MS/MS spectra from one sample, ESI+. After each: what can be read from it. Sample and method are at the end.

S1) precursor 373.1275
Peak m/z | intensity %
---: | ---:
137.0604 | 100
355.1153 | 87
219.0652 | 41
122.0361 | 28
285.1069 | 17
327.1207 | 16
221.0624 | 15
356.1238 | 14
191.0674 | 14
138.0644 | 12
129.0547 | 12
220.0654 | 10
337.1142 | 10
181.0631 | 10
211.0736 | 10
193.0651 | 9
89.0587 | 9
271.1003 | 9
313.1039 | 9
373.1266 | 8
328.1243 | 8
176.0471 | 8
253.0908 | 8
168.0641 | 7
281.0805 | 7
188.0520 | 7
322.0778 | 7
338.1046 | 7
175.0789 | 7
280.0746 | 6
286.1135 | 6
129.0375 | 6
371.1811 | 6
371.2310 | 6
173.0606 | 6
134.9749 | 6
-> Likely formula C20H20O7 ([M+H]+, ion C20H21O7+). This scan alone may not settle the call. (p = 0.70). Retention time: 2.7 min.
Structure candidates for C20H20O7 [M+H]+, most likely first: COc1cc(C2OC(=O)C3C(c4ccc(O)c(OC)c4)OCC23)ccc1O (12%); COc1cc(O)cc(C2OC(=O)C3C(c4cc(O)cc(OC)c4)OCC23)c1 (4%); not listed (84%)
Annotated peaks: m/z 89.0587 C4H9O2+; m/z 122.0361 C7H6O2+•; m/z 129.0547 C6H9O3+; m/z 137.0604 C8H9O2+; m/z 193.0651 C14H9O+; m/z 219.0652 C12H11O4+; m/z 281.0805 C17H13O4+; m/z 356.1238 C20H20O6+•; m/z 373.1266 C20H21O7+ precursor

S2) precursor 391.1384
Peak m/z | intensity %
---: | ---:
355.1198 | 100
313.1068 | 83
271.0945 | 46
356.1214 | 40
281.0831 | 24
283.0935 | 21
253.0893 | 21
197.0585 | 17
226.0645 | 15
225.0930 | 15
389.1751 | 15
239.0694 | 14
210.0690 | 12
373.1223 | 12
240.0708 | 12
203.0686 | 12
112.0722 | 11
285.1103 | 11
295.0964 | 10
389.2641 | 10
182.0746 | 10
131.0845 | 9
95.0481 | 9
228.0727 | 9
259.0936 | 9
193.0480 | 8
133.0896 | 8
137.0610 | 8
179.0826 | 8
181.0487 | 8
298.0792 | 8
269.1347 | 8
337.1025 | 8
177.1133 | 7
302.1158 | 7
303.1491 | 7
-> Ion formula probably C20H23O8+. Another ion of the same compound would help confirm this. Retention time: 2.7 min.

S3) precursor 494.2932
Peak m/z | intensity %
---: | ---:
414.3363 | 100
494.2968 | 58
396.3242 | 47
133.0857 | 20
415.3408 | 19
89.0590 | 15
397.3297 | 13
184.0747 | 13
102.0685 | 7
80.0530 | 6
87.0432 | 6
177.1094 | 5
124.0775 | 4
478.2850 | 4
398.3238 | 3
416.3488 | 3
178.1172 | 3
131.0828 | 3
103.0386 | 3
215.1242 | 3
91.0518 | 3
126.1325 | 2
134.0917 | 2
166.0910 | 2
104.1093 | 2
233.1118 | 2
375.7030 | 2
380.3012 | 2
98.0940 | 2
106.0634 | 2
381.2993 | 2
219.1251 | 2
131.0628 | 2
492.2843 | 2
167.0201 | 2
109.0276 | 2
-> Precursor loses SO3 to 414.3363. Low-mass fragments fit 133.0857 C6H13O3+, 89.0590 C4H9O2+, 87.0432 C4H7O2+. No confident formula. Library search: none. Retention time: 2.8 min.

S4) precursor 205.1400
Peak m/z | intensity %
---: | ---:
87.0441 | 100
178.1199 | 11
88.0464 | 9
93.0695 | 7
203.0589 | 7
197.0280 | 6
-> No confident formula. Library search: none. Retention time: 2.7 min.

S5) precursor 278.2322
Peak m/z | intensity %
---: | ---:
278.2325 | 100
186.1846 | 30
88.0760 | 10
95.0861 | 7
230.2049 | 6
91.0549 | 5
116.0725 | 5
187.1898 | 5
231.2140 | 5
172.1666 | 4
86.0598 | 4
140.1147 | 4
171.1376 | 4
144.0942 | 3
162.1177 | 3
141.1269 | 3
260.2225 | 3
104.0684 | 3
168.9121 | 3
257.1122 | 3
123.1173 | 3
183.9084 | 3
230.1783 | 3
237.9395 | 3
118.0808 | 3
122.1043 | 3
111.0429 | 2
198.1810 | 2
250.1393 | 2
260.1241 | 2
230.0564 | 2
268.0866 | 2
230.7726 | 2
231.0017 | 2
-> Ion formula probably C14H32NO4+. (p = 0.80). Retention time: 2.8 min.
Annotated peaks: m/z 86.0598 C4H8NO+; m/z 88.0760 C4H10NO+; m/z 91.0549 C7H7+; m/z 95.0861 C7H11+; m/z 111.0429 C6H7O2+; m/z 123.1173 C9H15+; m/z 141.1269 C9H17O+; m/z 186.1846 C11H24NO+; m/z 260.2225 C14H30NO3+; m/z 278.2325 C14H32NO4+ precursor

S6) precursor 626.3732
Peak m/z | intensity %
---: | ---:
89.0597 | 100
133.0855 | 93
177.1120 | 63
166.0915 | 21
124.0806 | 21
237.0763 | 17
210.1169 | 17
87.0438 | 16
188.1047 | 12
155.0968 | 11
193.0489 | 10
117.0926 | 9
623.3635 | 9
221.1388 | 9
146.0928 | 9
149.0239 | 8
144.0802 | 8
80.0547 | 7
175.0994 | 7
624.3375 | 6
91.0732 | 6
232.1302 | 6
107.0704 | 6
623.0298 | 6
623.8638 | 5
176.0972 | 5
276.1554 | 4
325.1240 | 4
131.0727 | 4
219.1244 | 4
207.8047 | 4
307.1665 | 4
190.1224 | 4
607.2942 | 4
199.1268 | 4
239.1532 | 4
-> Low-mass fragments fit 144.0802 C10H10N+, 107.0704 C4H11O3+, 89.0597 C4H9O2+, 87.0438 C4H7O2+. No confident formula. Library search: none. Retention time: 2.7 min.

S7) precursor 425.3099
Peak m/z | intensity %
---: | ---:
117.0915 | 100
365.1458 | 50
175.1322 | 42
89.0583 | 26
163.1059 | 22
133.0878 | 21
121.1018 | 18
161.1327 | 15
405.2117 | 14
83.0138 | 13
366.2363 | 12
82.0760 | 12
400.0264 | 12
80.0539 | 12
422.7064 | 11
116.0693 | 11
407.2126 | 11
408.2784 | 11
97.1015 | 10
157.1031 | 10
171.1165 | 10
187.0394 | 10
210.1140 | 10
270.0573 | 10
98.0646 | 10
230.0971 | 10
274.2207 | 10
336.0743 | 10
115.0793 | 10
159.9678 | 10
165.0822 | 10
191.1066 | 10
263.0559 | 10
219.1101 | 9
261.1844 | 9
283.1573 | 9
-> Tentatively PPG (7), CC(O)COC(C)COC(C)COC(C)COC(C)COC(C)COC(C)CO (C21H44O8, [M+H]+). Retention time: 2.8 min.

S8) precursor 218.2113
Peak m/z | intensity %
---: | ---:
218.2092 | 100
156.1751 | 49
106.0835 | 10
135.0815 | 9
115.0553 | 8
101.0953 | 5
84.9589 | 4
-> Low-mass fragments fit 156.1751 C10H22N+. Candidate ion formulas, none certain: C12H28NO2+ 0.25. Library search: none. Retention time: 2.7 min.

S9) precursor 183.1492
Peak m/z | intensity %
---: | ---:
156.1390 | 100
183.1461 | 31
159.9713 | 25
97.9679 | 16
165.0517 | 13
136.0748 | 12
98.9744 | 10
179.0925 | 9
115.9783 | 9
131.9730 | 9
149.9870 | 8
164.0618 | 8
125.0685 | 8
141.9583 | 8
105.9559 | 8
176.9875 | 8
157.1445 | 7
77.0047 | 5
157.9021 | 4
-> Likely formula C10H18N2O ([M+H]+, ion C10H19N2O+). This scan alone may not settle the call. (p = 0.86). Retention time: 2.7 min.
Annotated peaks: m/z 156.1390 C9H18NO+

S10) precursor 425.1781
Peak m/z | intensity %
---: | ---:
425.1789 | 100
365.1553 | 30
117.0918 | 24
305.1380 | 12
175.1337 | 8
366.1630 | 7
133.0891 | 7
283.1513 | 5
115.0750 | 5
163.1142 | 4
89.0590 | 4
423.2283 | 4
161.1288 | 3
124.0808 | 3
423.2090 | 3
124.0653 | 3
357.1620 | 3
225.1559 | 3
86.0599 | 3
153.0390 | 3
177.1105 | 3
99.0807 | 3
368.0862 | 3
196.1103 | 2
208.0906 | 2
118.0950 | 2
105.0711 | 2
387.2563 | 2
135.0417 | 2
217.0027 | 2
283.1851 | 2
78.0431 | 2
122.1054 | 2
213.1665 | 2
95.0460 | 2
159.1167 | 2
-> Ion formula probably C19H30NaO9+. (p = 0.57). Retention time: 2.8 min.
Annotated peaks: m/z 89.0590 C4H9O2+; m/z 95.0460 C4H8NaO+; m/z 99.0807 C6H11O+; m/z 115.0750 C6H11O2+; m/z 117.0918 C6H13O2+; m/z 135.0417 C6H8NaO2+; m/z 153.0390 C4H9O6+; m/z 159.1167 C12H15+; m/z 283.1513 C13H24NaO5+; m/z 305.1380 C17H21O5+; m/z 365.1553 C17H26NaO7+; m/z 366.1630 C17H27NaO7+•; m/z 425.1789 C19H30NaO9+ precursor

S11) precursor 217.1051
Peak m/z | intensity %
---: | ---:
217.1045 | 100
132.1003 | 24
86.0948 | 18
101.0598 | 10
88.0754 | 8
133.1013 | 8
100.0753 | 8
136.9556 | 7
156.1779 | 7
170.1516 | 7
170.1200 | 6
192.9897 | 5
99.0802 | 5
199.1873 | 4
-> Low-mass fragments fit 99.0802 C6H11O+, 88.0754 C4H10NO+. No confident formula. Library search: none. Retention time: 2.7 min.

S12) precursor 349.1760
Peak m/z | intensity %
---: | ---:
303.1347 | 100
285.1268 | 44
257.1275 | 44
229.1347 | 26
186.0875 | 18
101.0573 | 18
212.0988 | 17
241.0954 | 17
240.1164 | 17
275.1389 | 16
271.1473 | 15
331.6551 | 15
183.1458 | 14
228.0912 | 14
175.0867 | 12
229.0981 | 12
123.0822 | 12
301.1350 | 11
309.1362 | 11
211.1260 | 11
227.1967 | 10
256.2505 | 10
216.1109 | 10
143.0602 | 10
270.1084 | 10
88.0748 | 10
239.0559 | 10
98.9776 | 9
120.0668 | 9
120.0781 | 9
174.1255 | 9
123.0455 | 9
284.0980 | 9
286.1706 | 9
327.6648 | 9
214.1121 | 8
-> Ion formula probably C18H25N2O5+. Retention time: 2.8 min.

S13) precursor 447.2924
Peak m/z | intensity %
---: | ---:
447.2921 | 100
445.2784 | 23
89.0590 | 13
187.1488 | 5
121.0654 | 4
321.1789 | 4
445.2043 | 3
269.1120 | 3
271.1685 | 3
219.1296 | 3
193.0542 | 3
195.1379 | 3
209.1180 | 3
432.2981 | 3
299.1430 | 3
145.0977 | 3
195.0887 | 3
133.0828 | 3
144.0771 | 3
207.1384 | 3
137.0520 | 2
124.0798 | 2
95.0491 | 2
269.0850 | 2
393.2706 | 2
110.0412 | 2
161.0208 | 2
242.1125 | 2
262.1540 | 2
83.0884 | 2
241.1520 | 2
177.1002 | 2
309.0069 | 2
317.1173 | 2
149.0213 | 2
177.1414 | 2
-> Ion formula probably C21H44NaO8+. Another ion of the same compound would help confirm this. Retention time: 2.8 min.

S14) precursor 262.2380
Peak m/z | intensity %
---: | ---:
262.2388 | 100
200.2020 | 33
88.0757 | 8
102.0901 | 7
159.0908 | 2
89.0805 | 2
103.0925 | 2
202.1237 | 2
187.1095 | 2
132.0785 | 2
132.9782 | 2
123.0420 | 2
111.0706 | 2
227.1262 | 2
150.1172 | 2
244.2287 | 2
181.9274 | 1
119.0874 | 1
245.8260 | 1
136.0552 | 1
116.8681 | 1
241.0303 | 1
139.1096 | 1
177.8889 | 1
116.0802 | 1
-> Ion formula probably C14H32NO3+. This scan alone may not settle the call. Retention time: 2.7 min.

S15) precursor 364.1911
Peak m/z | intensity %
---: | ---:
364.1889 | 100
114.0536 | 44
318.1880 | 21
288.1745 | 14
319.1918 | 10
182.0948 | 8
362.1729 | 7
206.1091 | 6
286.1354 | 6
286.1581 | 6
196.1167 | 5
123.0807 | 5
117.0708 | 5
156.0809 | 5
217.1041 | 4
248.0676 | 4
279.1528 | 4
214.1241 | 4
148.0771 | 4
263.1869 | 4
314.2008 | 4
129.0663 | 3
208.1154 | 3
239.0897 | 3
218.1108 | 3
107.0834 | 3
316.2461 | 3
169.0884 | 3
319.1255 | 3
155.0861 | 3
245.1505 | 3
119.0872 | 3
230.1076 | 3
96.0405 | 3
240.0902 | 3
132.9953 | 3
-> Low-mass fragments fit 156.0809 C11H10N+, 123.0807 C8H11O+. No confident formula. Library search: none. Retention time: 2.9 min.

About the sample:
Sample origin: Homo sapiens
Acquired on: maXis
Material: feces (swab extract)
Extract: 90% ethanol-water
Dataset: AMG Veg 500 09222016
